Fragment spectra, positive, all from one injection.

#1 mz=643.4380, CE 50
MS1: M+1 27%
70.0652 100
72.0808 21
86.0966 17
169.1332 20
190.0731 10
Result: Best ion formula, uncertain: C31H59N6O8+. Eluted at 1.8 min.
Fragment ions: 70.0652 = C4H8N+; 72.0808 = C4H10N+; 86.0966 = C5H12N+; 169.1332 = C9H17N2O+

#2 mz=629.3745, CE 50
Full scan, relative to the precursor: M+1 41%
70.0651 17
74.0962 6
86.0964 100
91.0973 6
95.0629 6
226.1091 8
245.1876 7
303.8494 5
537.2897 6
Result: Low-mass fragments fit 86.0964 C5H12N+, 74.0962 C4H12N+, 70.0651 C4H8N+. Formula: undetermined. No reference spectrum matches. Eluted at 1.8 min.

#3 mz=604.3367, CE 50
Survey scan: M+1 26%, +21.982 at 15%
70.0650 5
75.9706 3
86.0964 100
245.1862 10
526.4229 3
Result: Low-mass fragments fit 86.0964 C5H12N+, 70.0650 C4H8N+. Formula: undetermined. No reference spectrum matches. Eluted at 1.8 min.

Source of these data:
MS platform: Thermo Orbitrap Exploris 240
Run type: pooled QC
Run details: material: Bacterial cells
Title: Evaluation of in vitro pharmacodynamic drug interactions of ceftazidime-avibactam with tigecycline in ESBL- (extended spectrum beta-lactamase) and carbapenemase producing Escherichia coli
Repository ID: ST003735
